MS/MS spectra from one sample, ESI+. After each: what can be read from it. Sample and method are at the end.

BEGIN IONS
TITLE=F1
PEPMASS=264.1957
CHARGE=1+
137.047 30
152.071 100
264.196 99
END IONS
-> Best ion formula, uncertain: C16H26NO2+. (p = 0.67). It comes off at 12.6 min.
Fragment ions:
  264.196: C16H26NO2+ (precursor)
  152.071: C8H10NO2+

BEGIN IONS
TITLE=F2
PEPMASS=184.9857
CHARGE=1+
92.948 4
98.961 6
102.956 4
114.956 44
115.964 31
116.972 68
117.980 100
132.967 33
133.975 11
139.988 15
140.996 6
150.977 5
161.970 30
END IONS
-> Reads as inorganic or metal-containing ion. (p = 0.80). It comes off at 12.6 min.

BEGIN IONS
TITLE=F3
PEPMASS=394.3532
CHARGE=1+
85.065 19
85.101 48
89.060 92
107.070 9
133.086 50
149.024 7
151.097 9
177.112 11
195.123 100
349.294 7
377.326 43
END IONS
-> C21H48NO5+; most likely C21H44O5 as [M+NH4]+. No structure assigned. Class: Organooxygen compounds. A better scan would help confirm this. (p = 0.91). It comes off at 12.6 min.
Ranked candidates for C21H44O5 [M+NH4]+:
  2-[2-[2-(2-tridecoxyethoxy)ethoxy]ethoxy]ethanol, CCCCCCCCCCCCCOCCOCCOCCOCCO (0.12)
  2-[2-[2-(2-tridecan-7-yloxyethoxy)ethoxy]ethoxy]ethanol, CCCCCCC(CCCCCC)OCCOCCOCCOCCO (0.06)
  CCCCCCCCCCCC(C)OCCOCCOCCOCCO (in silico) (0.04)
  something else (0.78)
Fragment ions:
  377.326: C21H45O5+ (NH3 lost)
  349.294: C19H41O5+ (C2H7N lost)
  195.123: C8H19O5+
  151.097: C6H15O4+
  107.070: C4H11O3+
  85.101: C6H13+
  85.065: C5H9O+

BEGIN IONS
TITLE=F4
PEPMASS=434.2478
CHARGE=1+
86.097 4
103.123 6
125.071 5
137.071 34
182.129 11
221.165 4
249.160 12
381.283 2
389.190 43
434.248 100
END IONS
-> Mass differences fit C2H7N to 389.190. By mass alone: 103.123 C5H15N2+, 86.097 C5H12N+. Candidate ion formulas, none certain: C23H36N3O3S+ (84% of fragment height). It comes off at 12.6 min.

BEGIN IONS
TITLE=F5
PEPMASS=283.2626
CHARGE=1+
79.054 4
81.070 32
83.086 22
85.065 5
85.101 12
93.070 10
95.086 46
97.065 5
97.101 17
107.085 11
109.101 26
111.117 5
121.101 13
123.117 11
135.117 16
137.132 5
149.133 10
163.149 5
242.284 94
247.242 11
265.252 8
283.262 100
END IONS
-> C18H35O2+; most likely C18H34O2 as [M+H]+. No structure assigned. (p = 0.74). It comes off at 12.6 min.
Fragment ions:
  283.262: C18H35O2+ (precursor)
  265.252: C18H33O+ (H2O lost)
  247.242: C18H31+ (2 H2O lost)
  149.133: C11H17+
  137.132: C10H17+
  135.117: C10H15+
  123.117: C9H15+
  121.101: C9H13+
  111.117: C8H15+
  109.101: C8H13+
  107.085: C8H11+
  97.101: C7H13+
  97.065: C6H9O+
  95.086: C7H11+
  93.070: C7H9+
  85.101: C6H13+
  85.065: C5H9O+
  83.086: C6H11+
  81.070: C6H9+
  79.054: C6H7+

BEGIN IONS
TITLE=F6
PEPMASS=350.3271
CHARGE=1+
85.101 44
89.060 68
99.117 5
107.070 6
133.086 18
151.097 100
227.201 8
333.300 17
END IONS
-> Tentatively 2-[2-(2-tridecoxyethoxy)ethoxy]ethanol, CCCCCCCCCCCCCOCCOCCOCCO or a related isomer (C19H40O4, [M+NH4]+). Class: Organooxygen compounds. (p = 0.57). It comes off at 12.6 min.
Ranked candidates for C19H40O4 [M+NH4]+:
  2-[2-(2-tridecoxyethoxy)ethoxy]ethanol, CCCCCCCCCCCCCOCCOCCOCCO (0.57)
  something else (0.43)
Fragment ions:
  333.300: C19H41O4+ (NH3 lost)
  151.097: C6H15O4+
  107.070: C4H11O3+
  99.117: C7H15+
  85.101: C6H13+

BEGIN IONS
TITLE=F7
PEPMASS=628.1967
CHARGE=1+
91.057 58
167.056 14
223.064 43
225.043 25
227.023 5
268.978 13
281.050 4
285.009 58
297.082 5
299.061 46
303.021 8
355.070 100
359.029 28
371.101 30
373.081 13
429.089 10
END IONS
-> Reads as siloxane background ion. (p = 0.95). It comes off at 12.6 min.

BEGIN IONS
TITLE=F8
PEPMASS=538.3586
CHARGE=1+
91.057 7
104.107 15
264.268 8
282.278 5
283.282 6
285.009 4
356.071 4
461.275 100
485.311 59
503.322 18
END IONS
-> Mass differences fit H2O + NH3 to 503.322. Candidate ion formulas, none certain: C27H56NO5S2+ (87% of fragment height); C26H52NO10+ (78% of fragment height). Assuming C27H56NO5S2+: fragment formulas: 503.322 C27H51O4S2+, 485.311 C27H49O3S2+, 461.275 C24H45O4S2+, 282.278 C18H36NO+, 264.268 C18H34N+, 104.107 C5H14NO+, 91.057 C4H11S+. It comes off at 12.6 min.

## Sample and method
Run details: blank injection
